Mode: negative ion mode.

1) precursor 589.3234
59.0139,100 = C2H3O2-
61.9883,6
71.0139,22 = C3H3O2-
73.0295,10 = C3H5O2-
82.9541,4
83.0139,7 = C4H3O2-
85.0295,17 = C4H5O2-
89.0245,10 = C3H5O3-
96.9603,10
99.0088,5 = C4H3O3-
101.0243,16 = C4H5O3-
113.0247,14 = C5H5O3-
119.0504,7 = C8H7O-
149.0457,8 = C5H9O5-
161.0462,5 = C6H9O5-
163.0405,12 = C9H7O3-
209.1192,4 = C12H17O3-
291.1959,4
457.2457,8 = C23H37O9-
471.2614,19 = C24H39O9-
485.3124,24 = C26H45O8-
503.3229,15 = C26H47O9- (loss of C3H2O3)
Best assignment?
Likely formula C29H50O12 ([M-H]-, ion C29H49O12-). (p = 0.83). Collision energy 27.5.

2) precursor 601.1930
57.0345,19 = C3H5O-
59.0139,74 = C2H3O2-
61.9883,37
71.0139,25 = C3H3O2-
78.0580,12
96.9602,38
113.0245,13 = C5H5O3-
135.0450,17 = C8H7O2-
147.0454,13 = C9H7O2-
187.0756,13
208.1806,11
213.0921,21 = C14H13O2-
249.0913,18
251.1077,23 = C17H15O2-
261.1292,12 = C19H17O-
275.1075,12 = C19H15O2-
291.1389,71 = C20H19O2-
305.1168,13
323.1294,36 = C20H19O4-
353.1396,100 = C21H21O5-
385.2094,11
536.9116,11
Which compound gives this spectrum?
Best ion formula, uncertain: C30H33O13-. (p = 0.57). Collision energy 27.5.

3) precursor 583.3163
63.9624,1
71.0139,7 = C3H3O2-
78.9860,6 = CH3O2S-
79.9574,10
80.9652,61 = HO3S-
85.0297,3 = C4H5O2-
87.0089,2
94.9809,14 = CH3O3S-
97.0296,1
101.0243,3 = C4H5O3-
106.9811,3 = C2H3O3S-
122.9761,3 = C2H3O4S-
125.0245,2
134.9759,4 = C3H3O4S-
148.9916,5 = C4H5O4S-
152.9862,5 = C3H5O5S-
164.9864,9 = C4H5O5S-
206.9974,2
225.0076,14 = C6H9O7S-
283.2641,2
299.0445,3 = C9H15O9S-
583.3157,100 = precursor
What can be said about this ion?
Tentatively the lipid SQMG 18:0 (C27H52O11S, [M-H]-). (p = 0.53). Collision energy 27.5.

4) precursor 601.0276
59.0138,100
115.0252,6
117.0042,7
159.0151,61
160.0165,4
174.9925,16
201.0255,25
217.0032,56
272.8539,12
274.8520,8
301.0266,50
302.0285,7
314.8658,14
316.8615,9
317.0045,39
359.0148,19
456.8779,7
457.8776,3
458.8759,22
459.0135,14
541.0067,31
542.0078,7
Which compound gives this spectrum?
Mass differences fit C2H4O2 to 541.0067. Low-mass fragments fit 59.0138 C2H3O2-. No confident formula. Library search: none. Collision energy 27.5.

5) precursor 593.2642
61.9884,5
71.0139,5 = C3H3O2-
78.9860,5 = CH3O2S-
79.9574,8
80.9653,60 = HO3S-
85.0296,2
87.0088,3
94.9810,13 = CH3O3S-
106.9812,2
121.0297,66 = C7H5O2-
125.0245,2
134.9759,4 = C3H3O4S-
148.9915,6 = C4H5O4S-
152.9866,5 = C3H5O5S-
164.9865,10 = C4H5O5S-
165.0190,3 = C8H5O4-
209.0457,40 = C10H9O5-
225.0076,12 = C6H9O7S-
299.0449,3 = C9H15O9S-
505.1138,2
549.1040,5
593.2638,100 = precursor
Which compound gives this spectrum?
Likely formula C27H46O12S ([M-H]-, ion C27H45O12S-). (p = 0.87). Collision energy 27.5.

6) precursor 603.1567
59.0138,7 = C2H3O2-
71.0139,5 = C3H3O2-
85.0295,4 = C4H5O2-
96.9601,8
108.0219,50 = C6H4O2-•
109.0298,12 = C6H5O2-
111.0452,8 = C6H7O2-
113.0247,3
129.0558,6 = C6H9O3-
137.0246,3
152.0117,100 = C7H4O4-•
153.0191,5 = C7H5O4-
155.0352,5 = C7H7O4-
163.0402,7 = C9H7O3-
173.0459,4 = C7H9O5-
315.0726,2
429.1039,23 = C18H21O12-
430.1051,2
447.1142,22 = C18H23O13-
489.1247,10 = C20H25O14-
585.1453,17 = C25H29O16- (loss of H2O)
603.1566,88 = precursor
What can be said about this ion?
Likely formula C25H32O17 ([M-H]-, ion C25H31O17-). (p = 0.82). Collision energy 27.5.

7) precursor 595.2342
225.0923,50 = C15H13O2-
226.0951,4
237.0924,14 = C16H13O2-
238.0956,2
251.1084,3
295.1705,67 = C20H23O2-
296.1737,9
321.1851,6
339.1602,100 = C21H23O4-
340.1641,16
341.1671,4
577.2179,2
595.2339,31 = precursor
What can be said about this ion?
Best ion formula, uncertain: C36H35O8-. (p = 0.88). Collision energy 27.5.

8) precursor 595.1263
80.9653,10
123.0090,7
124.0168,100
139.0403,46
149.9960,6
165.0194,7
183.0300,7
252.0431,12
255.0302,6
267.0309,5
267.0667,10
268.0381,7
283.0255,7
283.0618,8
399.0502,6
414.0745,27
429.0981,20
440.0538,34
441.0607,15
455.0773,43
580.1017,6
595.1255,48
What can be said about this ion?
Low-mass fragments fit 139.0403 C7H7O3-. Formula candidates: C21H27N2O18- (score 0.24, explains 93%). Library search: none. Collision energy 27.5.

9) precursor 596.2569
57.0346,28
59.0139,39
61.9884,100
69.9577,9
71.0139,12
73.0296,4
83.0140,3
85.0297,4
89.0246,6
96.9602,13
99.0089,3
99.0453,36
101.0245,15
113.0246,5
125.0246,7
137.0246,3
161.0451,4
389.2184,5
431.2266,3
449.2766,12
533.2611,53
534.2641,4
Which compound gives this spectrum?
Formula candidates: C25H42NO15- (score 0.87, explains 83%); C26H46NO10S2- (score 0.09, explains 91%). Assuming C25H42NO15-: assigned ions: 449.2766 C22H41O9-, 389.2184 C19H33O8-, 125.0246 C6H5O3-, 113.0246 C5H5O3-, 101.0245 C4H5O3-, 99.0453 C5H7O2-, 89.0246 C3H5O3-, 85.0297 C4H5O2-, 71.0139 C3H3O2-, 59.0139 C2H3O2-, 57.0346 C3H5O-. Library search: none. Collision energy 27.5.

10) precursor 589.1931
59.0139,24 = C2H3O2-
71.0139,12 = C3H3O2-
85.0296,3 = C4H5O2-
89.0245,5 = C3H5O3-
101.0246,6 = C4H5O3-
113.0246,4 = C5H5O3-
149.0608,3 = C9H9O2-
161.0248,9 = C9H5O3-
173.0609,3 = C11H9O2-
177.0191,4 = C9H5O4-
191.0715,4 = C11H11O3-
217.0505,9 = C12H9O4-
361.0716,4
379.0827,13 = C21H15O7-
394.1059,3 = C22H18O7-•
397.1173,4
409.1293,27 = C23H21O7-
410.1315,3
427.1396,3 = C23H23O8-
457.2465,5
559.1457,5 = C27H27O13- (loss of C2H6)
589.1929,100 = precursor
Best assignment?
Likely formula C29H34O13 ([M-H]-, ion C29H33O13-). (p = 0.79). Collision energy 27.5.
Ranked candidates for C29H34O13 [M-H]-: Amorphigenol O-glucoside, COc1cc2c(cc1OC)C1C(=O)c3ccc4c(c3OC1CO2)CC(C(C)(CO)OC1OC(CO)C(O)C(O)C1O)O4 (0.14) | COc1cc2c(cc1OC)C1C(=O)c3ccc4c(c3OC1CO2)CC(C(C)(O)COC1OC(CO)C(O)C(O)C1O)O4 (0.04) | none of these (0.82)

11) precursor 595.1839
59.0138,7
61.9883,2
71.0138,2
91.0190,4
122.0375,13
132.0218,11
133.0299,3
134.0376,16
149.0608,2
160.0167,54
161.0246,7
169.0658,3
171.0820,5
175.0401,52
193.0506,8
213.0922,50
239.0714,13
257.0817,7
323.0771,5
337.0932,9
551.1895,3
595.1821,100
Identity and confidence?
Low-mass fragments fit 59.0138 C2H3O2-. Formula candidates: C31H31O12- (score 0.23, explains 95%). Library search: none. Collision energy 27.5.

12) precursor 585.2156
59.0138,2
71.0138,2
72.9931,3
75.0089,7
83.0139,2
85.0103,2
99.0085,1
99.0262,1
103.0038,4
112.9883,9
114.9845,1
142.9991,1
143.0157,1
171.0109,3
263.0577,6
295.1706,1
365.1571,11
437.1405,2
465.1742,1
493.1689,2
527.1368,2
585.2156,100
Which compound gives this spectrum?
Low-mass fragments fit 142.9991 C5H3O5-, 103.0038 C3H3O4-, 99.0085 C4H3O3-, 83.0139 C4H3O2-, 75.0089 C2H3O3-, 72.9931 C2HO3-, 71.0138 C3H3O2-, 59.0138 C2H3O2-. No confident formula. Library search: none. Collision energy 27.5.

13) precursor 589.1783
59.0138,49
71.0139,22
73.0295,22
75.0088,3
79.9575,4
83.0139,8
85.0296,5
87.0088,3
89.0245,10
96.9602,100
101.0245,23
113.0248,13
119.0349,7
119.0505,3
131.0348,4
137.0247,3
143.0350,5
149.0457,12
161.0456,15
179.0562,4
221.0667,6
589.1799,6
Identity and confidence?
Low-mass fragments fit 161.0456 C6H9O5-, 149.0457 C5H9O5-, 119.0349 C4H7O4-, 113.0248 C5H5O3-, 101.0245 C4H5O3-, 89.0245 C3H5O3-, 85.0296 C4H5O2-, 83.0139 C4H3O2-, 73.0295 C3H5O2-, 71.0139 C3H3O2-, 59.0138 C2H3O2-. No confident formula. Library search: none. Collision energy 27.5.

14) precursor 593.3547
59.0138,12 = C2H3O2-
61.9884,3
71.0139,12 = C3H3O2-
72.9931,4 = C2HO3-
75.0087,11 = C2H3O3-
79.9575,3
80.9652,12
85.0295,13 = C4H5O2-
87.0089,4 = C3H3O3-
89.0244,3 = C3H5O3-
94.9809,3
95.0140,3 = C5H3O2-
99.0089,5 = C4H3O3-
113.0246,12 = C5H5O3-
141.1284,2 = C9H17O-
155.1440,2 = C10H19O-
225.0069,2
249.0612,8 = C9H13O8-
285.0410,2
343.2853,46 = C20H39O4-
344.2897,3
593.3534,100 = precursor
Best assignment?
Best ion formula, uncertain: C29H53O12-. (p = 0.61). Collision energy 27.5.

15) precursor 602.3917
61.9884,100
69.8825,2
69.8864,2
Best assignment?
Formula candidates: C31H56NO10- (score 0.77, explains 69%). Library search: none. Collision energy 27.5.

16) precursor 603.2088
59.0138,30 = C2H3O2-
96.9602,43
113.0248,6 = C5H5O3-
138.0197,12
147.0449,9 = C9H7O2-
187.0769,7 = C12H11O2-
207.1029,16 = C12H15O3-
237.0914,10
238.0995,7
241.1221,7
253.1231,9 = C17H17O2-
293.1546,19 = C20H21O2-
301.8035,6
304.0892,5
306.3202,6
309.1502,12 = C20H21O3-
311.1657,39 = C20H23O3-
355.1555,100 = C21H23O5-
356.1591,9
455.2636,7
465.8710,7
Which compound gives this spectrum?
Best ion formula, uncertain: C30H35O13-. (p = 0.68). Collision energy 27.5.

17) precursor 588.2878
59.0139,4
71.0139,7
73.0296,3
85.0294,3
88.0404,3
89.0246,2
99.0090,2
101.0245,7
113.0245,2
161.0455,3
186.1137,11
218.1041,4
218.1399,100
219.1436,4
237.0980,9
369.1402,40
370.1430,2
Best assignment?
Low-mass fragments fit 101.0245 C4H5O3-, 71.0139 C3H3O2-. Formula candidates: C28H48NO8P2- (score 0.11, explains 100%). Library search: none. Collision energy 27.5.

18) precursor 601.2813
124.0168,22 = C6H4O3-•
139.0403,9 = C7H7O3-
223.0767,19 = C15H11O2-
277.1232,16 = C19H17O2-
289.1238,7 = C20H17O2-
303.1032,7 = C20H15O3-
321.1140,11 = C20H17O4-
347.2017,41 = C24H27O2-
359.2017,8 = C25H27O2-
373.1809,15 = C25H25O3-
385.1818,6 = C26H25O3-
391.1914,15 = C25H27O4-
511.2499,12 = C33H35O5- (loss of C3H6O3)
513.2646,13 = C33H37O5- (loss of C3H4O3)
539.2418,39
540.2512,6
555.2767,13 = C35H39O6- (loss of CH2O2)
557.2555,15 = C34H37O7- (loss of C2H4O)
565.2598,7 = C36H37O6- (loss of 2 H2O)
583.2700,100 = C36H39O7- (loss of H2O)
584.2750,11
601.2818,62 = precursor
Which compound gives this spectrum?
Best ion formula, uncertain: C36H41O8-. (p = 0.70). Collision energy 27.5.

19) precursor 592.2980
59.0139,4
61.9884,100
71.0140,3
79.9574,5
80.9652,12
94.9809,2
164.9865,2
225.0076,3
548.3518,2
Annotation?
Formula candidates: C28H50NO8S2- (score 0.76, explains 93%). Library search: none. Collision energy 27.5.

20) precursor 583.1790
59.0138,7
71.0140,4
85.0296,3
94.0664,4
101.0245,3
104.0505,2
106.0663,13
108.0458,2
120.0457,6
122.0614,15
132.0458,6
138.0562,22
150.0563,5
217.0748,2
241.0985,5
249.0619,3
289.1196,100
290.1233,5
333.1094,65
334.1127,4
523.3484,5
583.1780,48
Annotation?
Low-mass fragments fit 138.0562 C7H8NO2-, 122.0614 C7H8NO-, 106.0663 C7H8N-, 59.0138 C2H3O2-. Formula candidates: C25H31N2O14- (score 0.37, explains 92%). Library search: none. Collision energy 27.5.

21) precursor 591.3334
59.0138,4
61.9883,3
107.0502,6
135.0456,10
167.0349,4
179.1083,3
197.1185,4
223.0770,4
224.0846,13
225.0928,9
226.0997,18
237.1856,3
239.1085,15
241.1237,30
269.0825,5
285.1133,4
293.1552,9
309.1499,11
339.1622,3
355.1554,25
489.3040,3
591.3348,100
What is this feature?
Formula candidates: C36H47O7- (score 0.87, explains 91%). If right, neutral C36H48O7, [M-H]-. Assuming C36H47O7-: peaks explained: 355.1554 C21H23O5-, 309.1499 C20H21O3-, 293.1552 C20H21O2-, 285.1133 C17H17O4-, 269.0825 C16H13O4-, 241.1237 C16H17O2-, 239.1085 C16H15O2-, 237.1856 C15H25O2-, 225.0928 C15H13O2-, 223.0770 C15H11O2-, 197.1185 C11H17O3-, 179.1083 C11H15O2-, 167.0349 C8H7O4-, 135.0456 C8H7O2-, 107.0502 C7H7O-, 59.0138 C2H3O2-. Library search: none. Collision energy 27.5.

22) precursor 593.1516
107.0140,2
151.0038,2
163.0041,2
187.0405,2
211.0397,2
227.0351,29 = C13H7O4-
227.0577,1
228.0387,2
229.0503,9 = C13H9O4-
255.0301,44
256.0359,5
257.0459,6 = C14H9O5-
284.0328,45 = C15H8O6-•
285.0405,73 = C15H9O6-
286.0437,4
593.1515,100 = precursor
Identity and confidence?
Tentatively kaempferol-3-O-rutinoside, CC1OC(OCC2OC(Oc3c(-c4ccc(O)cc4)oc4cc(O)cc(O)c4c3=O)C(O)C(O)C2O)C(O)C(O)C1O or a related isomer (C27H30O15, [M-H]-). Likely class: Flavonoids. (p = 0.67). Collision energy 27.5.
Ranked candidates for C27H30O15 [M-H]-: kaempferol-3-O-rutinoside, CC1OC(OCC2OC(Oc3c(-c4ccc(O)cc4)oc4cc(O)cc(O)c4c3=O)C(O)C(O)C2O)C(O)C(O)C1O (0.67) | Kaempferol-3-O-glucoside-3''-rhamnoside, CC1OC(OC2C(O)C(CO)OC(Oc3c(-c4ccc(O)cc4)oc4cc(O)cc(O)c4c3=O)C2O)C(O)C(O)C1O (0.03) | Kaempferol-7-O-neohesperidoside, CC1OC(OC2C(Oc3c(-c4ccc(O)cc4)oc4cc(O)cc(O)c4c3=O)OC(CO)C(O)C2O)C(O)C(O)C1O (0.03) | none of these (0.27)

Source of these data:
Study organism: Amorpha fruticosa
MS platform: Q Exactive
Dataset: Reference metabolome of Amorpha fruticosa, several tissues, redundant spectra removed
